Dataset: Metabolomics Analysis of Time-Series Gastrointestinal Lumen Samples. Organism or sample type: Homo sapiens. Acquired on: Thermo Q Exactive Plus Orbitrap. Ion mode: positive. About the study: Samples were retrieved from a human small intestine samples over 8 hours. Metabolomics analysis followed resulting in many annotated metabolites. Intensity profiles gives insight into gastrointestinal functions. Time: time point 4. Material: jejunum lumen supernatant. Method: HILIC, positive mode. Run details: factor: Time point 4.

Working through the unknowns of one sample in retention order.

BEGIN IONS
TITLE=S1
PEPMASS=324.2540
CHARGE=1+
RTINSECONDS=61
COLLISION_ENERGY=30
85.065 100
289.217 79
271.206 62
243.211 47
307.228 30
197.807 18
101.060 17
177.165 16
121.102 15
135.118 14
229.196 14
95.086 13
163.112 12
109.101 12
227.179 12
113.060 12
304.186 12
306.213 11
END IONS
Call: The ion is C19H34NO3+. This scan alone may not settle the call.
Fragment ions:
- 307.228: C19H31O3+
- 289.217: C19H29O2+
- 271.206: C19H27O+
- 243.211: C18H27+
- 229.196: C17H25+
- 177.165: C13H21+
- 163.112: C11H15O+
- 135.118: C10H15+
- 121.102: C9H13+
- 113.060: C6H9O2+
- 109.101: C8H13+
- 101.060: C5H9O2+
- 95.086: C7H11+
- 85.065: C5H9O+

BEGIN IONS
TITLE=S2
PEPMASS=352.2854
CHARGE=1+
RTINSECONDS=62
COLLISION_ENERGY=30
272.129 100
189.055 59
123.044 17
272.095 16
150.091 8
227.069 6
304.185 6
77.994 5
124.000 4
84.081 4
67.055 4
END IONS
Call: The ion is C21H38NO3+. This scan alone may not settle the call. Much of the strong signal is not assigned to this ion.

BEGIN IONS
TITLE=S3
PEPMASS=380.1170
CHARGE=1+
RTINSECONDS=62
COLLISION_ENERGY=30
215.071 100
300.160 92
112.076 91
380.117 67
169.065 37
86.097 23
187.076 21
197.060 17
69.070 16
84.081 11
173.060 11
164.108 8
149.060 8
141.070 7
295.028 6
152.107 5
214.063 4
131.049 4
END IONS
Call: C18H22NO6S+; most likely C18H21NO6S as [M+H]+. No structure assigned.
Fragment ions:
- 380.117: precursor
- 300.160: C18H22NO3+
- 295.028: C13H11O6S+
- 215.071: C13H11O3+
- 197.060: C13H9O2+
- 187.076: C12H11O2+
- 173.060: C11H9O2+
- 169.065: C12H9O+
- 164.108: C10H14NO+
- 152.107: C9H14NO+
- 149.060: C9H9O2+
- 141.070: C11H9+
- 131.049: C9H7O+
- 112.076: C6H10NO+
- 86.097: C5H12N+
- 84.081: C5H10N+
- 69.070: C5H9+
Possible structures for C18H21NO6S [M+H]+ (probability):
- O=C(C=CC=CC=Cc1ccc(OS(=O)(=O)O)c(O)c1)N1CCCCC1 (in silico): 0.05
- O=C(C=CC=CC=Cc1ccc(O)c(OS(=O)(=O)O)c1)N1CCCCC1 (in silico): 0.05
- something else: 0.90

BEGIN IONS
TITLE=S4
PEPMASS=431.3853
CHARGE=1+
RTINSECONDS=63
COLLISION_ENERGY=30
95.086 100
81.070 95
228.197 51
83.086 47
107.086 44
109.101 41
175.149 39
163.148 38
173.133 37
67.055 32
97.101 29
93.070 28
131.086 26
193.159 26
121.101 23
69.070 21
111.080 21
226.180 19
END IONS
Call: Ion formula probably C24H51N2O4+. This scan alone may not settle the call.
Fragment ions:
- 228.197: C13H26NO2+
- 193.159: C13H21O+
- 175.149: C13H19+
- 173.133: C13H17+
- 163.148: C12H19+
- 131.086: C10H11+
- 121.101: C9H13+
- 111.080: C7H11O+
- 109.101: C8H13+
- 107.086: C8H11+
- 97.101: C7H13+
- 95.086: C7H11+
- 93.070: C7H9+
- 83.086: C6H11+
- 81.070: C6H9+
- 69.070: C5H9+
- 67.055: C5H7+

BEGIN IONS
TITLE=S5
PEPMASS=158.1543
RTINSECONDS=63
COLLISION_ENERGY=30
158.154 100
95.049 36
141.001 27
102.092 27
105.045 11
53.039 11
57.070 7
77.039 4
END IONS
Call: C9H20NO+; most likely C9H19NO as [M+H]+. No structure assigned.

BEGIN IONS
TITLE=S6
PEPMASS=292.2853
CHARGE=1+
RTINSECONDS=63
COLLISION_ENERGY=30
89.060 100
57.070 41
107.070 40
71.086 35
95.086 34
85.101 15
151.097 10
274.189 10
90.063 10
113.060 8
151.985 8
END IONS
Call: [M+NH4]+ of C16H34O3; probably 2-(2-dodecoxyethoxy)ethanol, CCCCCCCCCCCCOCCOCCO or a near isomer. Likely class: Organooxygen compounds.
Fragment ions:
- 107.070: C4H11O3+
- 95.086: C7H11+
- 85.101: C6H13+
- 71.086: C5H11+
- 57.070: C4H9+
Possible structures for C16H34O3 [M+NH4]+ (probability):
- 2-(2-dodecoxyethoxy)ethanol, CCCCCCCCCCCCOCCOCCO: 0.72
- 2-[2-(10-methylundecoxy)ethoxy]ethanol, CC(C)CCCCCCCCCOCCOCCO: 0.03
- something else: 0.25

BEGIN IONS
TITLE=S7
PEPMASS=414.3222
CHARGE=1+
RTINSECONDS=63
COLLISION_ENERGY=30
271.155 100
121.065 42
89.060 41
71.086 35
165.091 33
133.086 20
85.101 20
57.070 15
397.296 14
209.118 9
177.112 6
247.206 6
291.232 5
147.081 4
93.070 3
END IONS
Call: C23H44NO5+; most likely C23H40O5 as [M+NH4]+. No structure assigned.
Fragment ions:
- 397.296: C23H41O5+
- 271.155: C14H23O5+
- 209.118: C12H17O3+
- 165.091: C10H13O2+
- 147.081: C10H11O+
- 121.065: C8H9O+
- 85.101: C6H13+
- 71.086: C5H11+
- 57.070: C4H9+
Possible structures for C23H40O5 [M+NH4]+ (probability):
- CCCCCCC(C)(C)c1ccc(OCCOCCOCCOCCO)cc1: 0.30
- something else: 0.70

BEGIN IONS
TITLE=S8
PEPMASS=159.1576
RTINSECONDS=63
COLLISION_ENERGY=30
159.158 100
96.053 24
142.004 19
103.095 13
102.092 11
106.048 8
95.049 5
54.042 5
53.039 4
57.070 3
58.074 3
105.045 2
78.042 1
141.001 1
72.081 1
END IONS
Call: Ion formula probably C9H20NO+. The selected precursor is its M+1 isotope peak.
